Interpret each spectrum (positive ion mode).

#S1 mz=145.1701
ms2 = [(72.0810, 102, "C4H10N+ loss of C4H11N"), (84.9598, 298), (100.1120, 999, "C6H14N+ loss of C2H7N"), (101.1155, 82), (110.0089, 72), (118.0351, 75), (121.9663, 273), (122.0194, 81), (123.9646, 98), (128.0194, 143)]
-> C8H21N2+; most likely C8H20N2 as [M+H]+. No structure assigned. Likely class: Organonitrogen compounds. Estimated probability 0.90. It comes off at 1.6 min.
Structure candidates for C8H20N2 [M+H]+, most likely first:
N,N'-diethylbutane-1,4-diamine, CCNCCCCNCC (0.27)
not listed (0.73)

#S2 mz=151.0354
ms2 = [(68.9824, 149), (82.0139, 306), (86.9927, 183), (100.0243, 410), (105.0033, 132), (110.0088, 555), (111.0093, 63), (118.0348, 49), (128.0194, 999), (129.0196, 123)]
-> Likely magnesium adduct ion: MgC5H7N2O2+. Estimated probability 0.79. It comes off at 1.8 min.

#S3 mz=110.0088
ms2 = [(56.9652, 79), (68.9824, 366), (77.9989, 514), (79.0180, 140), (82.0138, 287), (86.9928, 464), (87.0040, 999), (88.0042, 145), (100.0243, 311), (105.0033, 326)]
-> Likely magnesium adduct ion: MgC3H4NO2+. Estimated probability 0.96. It comes off at 2.3 min.

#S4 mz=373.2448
ms2 = [(70.0655, 195, "C4H8N+"), (86.0964, 999, "C5H12N+"), (90.9767, 260), (129.1027, 95, "C6H13N2O+"), (132.1023, 173, "C6H14NO2+"), (143.1182, 152, "C7H15N2O+"), (159.0915, 96, "C10H11N2+"), (196.1449, 104, "C10H18N3O+"), (197.1290, 147, "C10H17N2O2+"), (214.1554, 91, "C10H20N3O2+")]
-> Best ion formula, uncertain: C17H33N4O5+. Estimated probability 0.56. It comes off at 2.5 min.
Structure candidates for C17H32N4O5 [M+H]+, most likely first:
Leu-Gln-Ile, CCC(C)C(NC(=O)C(CCC(N)=O)NC(=O)C(N)CC(C)C)C(=O)O (0.10)
CCC(C)C(NC(=O)C(C)NC(=O)CN)C(=O)NC(CC(C)C)C(=O)O (in silico) (0.03)
not listed (0.87)

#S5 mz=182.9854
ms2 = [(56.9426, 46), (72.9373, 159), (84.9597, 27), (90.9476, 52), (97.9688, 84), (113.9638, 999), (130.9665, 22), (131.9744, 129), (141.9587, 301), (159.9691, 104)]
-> Reads as inorganic or metal-containing ion. Estimated probability 0.80. It comes off at 1.8 min.

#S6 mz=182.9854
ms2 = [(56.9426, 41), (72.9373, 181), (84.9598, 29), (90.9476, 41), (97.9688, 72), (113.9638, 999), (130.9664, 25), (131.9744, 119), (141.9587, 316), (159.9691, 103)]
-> Reads as inorganic or metal-containing ion. Estimated probability 0.80. It comes off at 1.7 min.

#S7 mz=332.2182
ms2 = [(72.0810, 999, "C4H10N+"), (74.0602, 442, "C3H8NO+"), (86.0964, 330, "C5H12N+"), (128.1070, 561, "C7H14NO+"), (132.1022, 172, "C6H14NO2+"), (173.1285, 795, "C8H17N2O2+"), (187.1446, 127, "C9H19N2O2+"), (188.0713, 154), (201.1236, 679, "C9H17N2O3+"), (233.1492, 582, "C10H21N2O4+ loss of C5H9NO")]
-> C15H30N3O5+; most likely C15H29N3O5 as [M+H]+. No structure assigned. Likely class: Polypeptides. Estimated probability 0.98. It comes off at 2.3 min.
Structure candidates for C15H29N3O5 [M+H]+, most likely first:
Val-Thr-Leu, CC(C)CC(NC(=O)C(NC(=O)C(N)C(C)C)C(C)O)C(=O)O (0.16)
Val-Thr-Ile, CCC(C)C(NC(=O)C(NC(=O)C(N)C(C)C)C(C)O)C(=O)O (0.06)
not listed (0.78)

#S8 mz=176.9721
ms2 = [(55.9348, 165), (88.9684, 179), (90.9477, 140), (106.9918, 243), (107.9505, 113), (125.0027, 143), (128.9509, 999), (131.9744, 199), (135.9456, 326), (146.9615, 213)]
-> Reads as inorganic or metal-containing ion. Estimated probability 0.80. It comes off at 1.9 min.

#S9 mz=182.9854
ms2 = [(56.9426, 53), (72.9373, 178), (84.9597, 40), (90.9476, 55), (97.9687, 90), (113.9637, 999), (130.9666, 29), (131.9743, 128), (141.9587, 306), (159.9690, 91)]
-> Reads as inorganic or metal-containing ion. Estimated probability 0.80. It comes off at 2.4 min.

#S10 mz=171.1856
ms2 = [(72.0810, 174, "C4H10N+ loss of C6H13N"), (74.0602, 155), (84.9598, 100), (88.9525, 194), (89.9398, 92), (99.0804, 218), (100.1120, 999, "C6H14N+ loss of C4H9N"), (130.9666, 342), (142.1466, 189), (148.9770, 246)]
-> C10H23N2+; most likely C10H22N2 as [M+H]+. No structure assigned. Estimated probability 0.83. It comes off at 2.1 min.

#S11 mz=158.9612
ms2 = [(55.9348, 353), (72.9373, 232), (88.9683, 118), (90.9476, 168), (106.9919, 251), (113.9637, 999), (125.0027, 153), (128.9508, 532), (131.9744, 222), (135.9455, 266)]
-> Reads as inorganic or metal-containing ion. Estimated probability 0.80. It comes off at 2.0 min.

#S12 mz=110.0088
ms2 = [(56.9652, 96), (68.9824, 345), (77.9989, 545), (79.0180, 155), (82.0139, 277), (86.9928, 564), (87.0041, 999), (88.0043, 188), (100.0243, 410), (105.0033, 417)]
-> Likely magnesium adduct ion: MgC3H4NO2+. Estimated probability 0.96. It comes off at 1.9 min.

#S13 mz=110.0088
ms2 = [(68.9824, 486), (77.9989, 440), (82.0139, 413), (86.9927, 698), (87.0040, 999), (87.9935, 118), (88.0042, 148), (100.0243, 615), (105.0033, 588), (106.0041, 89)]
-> Likely magnesium adduct ion: MgC3H4NO2+. Estimated probability 0.96. It comes off at 1.7 min.

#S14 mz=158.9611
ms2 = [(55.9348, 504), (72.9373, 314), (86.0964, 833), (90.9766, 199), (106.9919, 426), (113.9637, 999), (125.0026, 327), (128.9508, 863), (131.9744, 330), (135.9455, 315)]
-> Reads as inorganic or metal-containing ion. Estimated probability 0.80. It comes off at 2.6 min.

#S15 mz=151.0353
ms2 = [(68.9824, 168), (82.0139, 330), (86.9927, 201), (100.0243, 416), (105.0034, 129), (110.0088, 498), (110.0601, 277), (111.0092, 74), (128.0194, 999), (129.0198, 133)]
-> Likely magnesium adduct ion: MgC5H7N2O2+. This scan alone may not settle the call. Estimated probability 0.77. It comes off at 1.6 min.

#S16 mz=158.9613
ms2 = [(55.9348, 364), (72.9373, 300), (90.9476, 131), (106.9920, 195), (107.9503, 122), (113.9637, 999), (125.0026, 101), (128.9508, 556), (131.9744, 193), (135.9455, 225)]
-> Reads as inorganic or metal-containing ion. Estimated probability 0.80. It comes off at 1.7 min.

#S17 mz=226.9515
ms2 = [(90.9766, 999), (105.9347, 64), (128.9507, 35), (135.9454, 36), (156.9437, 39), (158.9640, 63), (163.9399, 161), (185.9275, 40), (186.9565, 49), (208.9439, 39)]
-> Reads as inorganic or metal-containing ion. Estimated probability 0.80. It comes off at 1.7 min.

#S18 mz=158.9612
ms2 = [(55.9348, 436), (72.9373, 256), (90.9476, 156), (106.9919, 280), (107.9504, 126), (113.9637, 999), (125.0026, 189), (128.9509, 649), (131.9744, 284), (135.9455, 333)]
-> Reads as inorganic or metal-containing ion. Estimated probability 0.80. It comes off at 2.2 min.

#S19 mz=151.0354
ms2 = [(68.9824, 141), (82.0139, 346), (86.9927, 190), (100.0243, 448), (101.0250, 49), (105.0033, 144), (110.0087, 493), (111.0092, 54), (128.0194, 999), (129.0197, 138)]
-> Likely magnesium adduct ion: MgC5H7N2O2+. Estimated probability 0.79. It comes off at 2.5 min.

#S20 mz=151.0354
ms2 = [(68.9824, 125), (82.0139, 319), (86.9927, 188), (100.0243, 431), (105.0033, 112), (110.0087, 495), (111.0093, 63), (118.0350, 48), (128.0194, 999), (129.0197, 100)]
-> Likely magnesium adduct ion: MgC5H7N2O2+. Estimated probability 0.79. It comes off at 2.0 min.

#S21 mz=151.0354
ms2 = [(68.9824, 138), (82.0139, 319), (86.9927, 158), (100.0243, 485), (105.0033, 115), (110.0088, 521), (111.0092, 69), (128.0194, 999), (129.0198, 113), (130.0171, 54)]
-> Likely magnesium adduct ion: MgC5H7N2O2+. Estimated probability 0.79. It comes off at 2.3 min.

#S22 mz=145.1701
ms2 = [(72.0810, 140, "C4H10N+ loss of C4H11N"), (84.9598, 124), (85.9630, 53), (100.1120, 999, "C6H14N+ loss of C2H7N"), (101.1153, 79), (103.9556, 46), (118.0349, 44), (121.9662, 164), (122.0192, 58), (128.0195, 67)]
-> C8H21N2+; most likely C8H20N2 as [M+H]+. No structure assigned. Likely class: Organonitrogen compounds. This scan alone may not settle the call. Estimated probability 0.86. It comes off at 2.2 min.
Structure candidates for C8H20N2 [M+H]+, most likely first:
N,N'-diethylbutane-1,4-diamine, CCNCCCCNCC (0.29)
not listed (0.71)

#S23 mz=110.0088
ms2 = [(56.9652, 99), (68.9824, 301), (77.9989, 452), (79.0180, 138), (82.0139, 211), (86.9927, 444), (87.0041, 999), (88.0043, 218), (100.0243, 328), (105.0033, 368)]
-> Likely magnesium adduct ion: MgC3H4NO2+. Estimated probability 0.96. It comes off at 2.5 min.

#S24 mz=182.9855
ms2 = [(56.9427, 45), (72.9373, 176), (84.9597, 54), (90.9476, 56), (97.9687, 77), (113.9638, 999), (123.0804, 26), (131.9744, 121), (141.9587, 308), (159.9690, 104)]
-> Reads as inorganic or metal-containing ion. Estimated probability 0.80. It comes off at 2.5 min.

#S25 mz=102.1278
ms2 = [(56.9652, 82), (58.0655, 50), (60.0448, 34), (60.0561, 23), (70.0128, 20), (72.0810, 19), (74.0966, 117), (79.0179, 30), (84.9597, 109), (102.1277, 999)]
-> C6H16N+; most likely C6H15N as [M+H]+. No structure assigned. It comes off at 1.8 min.

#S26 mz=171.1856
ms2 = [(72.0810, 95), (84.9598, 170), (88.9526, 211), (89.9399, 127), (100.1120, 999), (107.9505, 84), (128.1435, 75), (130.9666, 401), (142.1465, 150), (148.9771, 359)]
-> C10H23N2+; most likely C10H22N2 as [M+H]+. No structure assigned. Much of the strong signal is not assigned to this ion. It comes off at 1.9 min.

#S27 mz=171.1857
ms2 = [(72.0810, 80, "C4H10N+ loss of C6H13N"), (88.9525, 157), (89.9399, 67), (100.1120, 999, "C6H14N+ loss of C4H9N"), (111.0805, 78), (128.1436, 75, "C8H18N+ loss of C2H5N"), (130.9666, 219), (142.1466, 220), (148.9769, 163), (171.1854, 114, "C10H23N2+ precursor")]
-> C10H23N2+; most likely C10H22N2 as [M+H]+. No structure assigned. Estimated probability 0.86. It comes off at 2.3 min.

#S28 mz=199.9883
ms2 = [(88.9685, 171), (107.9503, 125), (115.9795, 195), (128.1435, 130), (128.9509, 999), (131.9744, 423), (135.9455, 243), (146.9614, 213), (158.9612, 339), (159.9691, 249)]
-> Reads as inorganic or metal-containing ion. Estimated probability 0.80. It comes off at 1.8 min.

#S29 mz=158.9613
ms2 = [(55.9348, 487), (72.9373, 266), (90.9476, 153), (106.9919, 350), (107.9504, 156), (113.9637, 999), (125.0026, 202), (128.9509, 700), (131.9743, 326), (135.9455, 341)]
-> Reads as inorganic or metal-containing ion. Estimated probability 0.80. It comes off at 2.4 min.

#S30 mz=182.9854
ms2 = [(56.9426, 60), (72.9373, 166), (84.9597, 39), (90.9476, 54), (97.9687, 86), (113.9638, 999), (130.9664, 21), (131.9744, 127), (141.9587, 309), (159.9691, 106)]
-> Reads as inorganic or metal-containing ion. Estimated probability 0.80. It comes off at 2.0 min.

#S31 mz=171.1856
ms2 = [(72.0810, 424, "C4H10N+ loss of C6H13N"), (84.9597, 205), (88.9526, 148), (89.9398, 124), (100.1120, 999, "C6H14N+ loss of C4H9N"), (128.1435, 88, "C8H18N+ loss of C2H5N"), (130.9666, 361), (142.1465, 190), (144.1020, 181), (148.9770, 362)]
-> C10H23N2+; most likely C10H22N2 as [M+H]+. No structure assigned. Estimated probability 0.82. It comes off at 1.8 min.

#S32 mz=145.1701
ms2 = [(72.0810, 106, "C4H10N+ loss of C4H11N"), (84.9597, 204), (85.9631, 78), (86.9557, 52), (100.1120, 999, "C6H14N+ loss of C2H7N"), (101.1155, 94), (121.9663, 226), (122.0193, 87), (123.9645, 65), (128.0193, 71)]
-> C8H21N2+; most likely C8H20N2 as [M+H]+. No structure assigned. Likely class: Organonitrogen compounds. Estimated probability 0.90. It comes off at 2.0 min.
Structure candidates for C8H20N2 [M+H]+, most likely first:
N,N'-diethylbutane-1,4-diamine, CCNCCCCNCC (0.27)
not listed (0.73)

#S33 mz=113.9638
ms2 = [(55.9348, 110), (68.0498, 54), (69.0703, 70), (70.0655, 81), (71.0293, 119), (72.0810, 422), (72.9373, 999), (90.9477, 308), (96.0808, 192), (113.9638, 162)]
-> Likely iron adduct ion: FeC2H4NO+. Estimated probability 0.97. It comes off at 1.9 min.

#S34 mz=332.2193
ms2 = [(85.0285, 48, "C4H5O2+"), (86.0965, 383, "C5H12N+"), (87.0553, 66, "C3H7N2O+"), (116.0708, 61, "C5H10NO2+"), (128.1069, 62, "C7H14NO+"), (132.1022, 53, "C6H14NO2+"), (149.0598, 75, "C9H9O2+"), (173.1285, 999, "C8H17N2O2+"), (174.1318, 74), (201.1234, 266, "C9H17N2O3+")]
-> Tentatively Ser-Ile-Leu, CCC(C)C(NC(=O)C(N)CO)C(=O)NC(CC(C)C)C(=O)O or a related isomer (C15H29N3O5, [M+H]+). Likely class: Carboxylic acids and derivatives. Estimated probability 0.51. It comes off at 2.5 min.
Structure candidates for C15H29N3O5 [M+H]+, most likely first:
Ser-Ile-Ile, CCC(C)C(NC(=O)C(NC(=O)C(N)CO)C(C)CC)C(=O)O (0.16)
Ser-Ile-Leu, CCC(C)C(NC(=O)C(N)CO)C(=O)NC(CC(C)C)C(=O)O (0.10)
Ser-Leu-Leu, CC(C)CC(NC(=O)C(CC(C)C)NC(=O)C(N)CO)C(=O)O (0.04)
Ser-Leu-Ile, CCC(C)C(NC(=O)C(CC(C)C)NC(=O)C(N)CO)C(=O)O (0.04)
not listed (0.66)

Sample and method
Sample origin: Mus sp.
MS platform: Q Exactive
Preparation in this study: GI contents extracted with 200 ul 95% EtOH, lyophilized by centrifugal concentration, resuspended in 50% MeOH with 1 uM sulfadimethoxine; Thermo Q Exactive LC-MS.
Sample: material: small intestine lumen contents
Study: Mice GI lumen contents
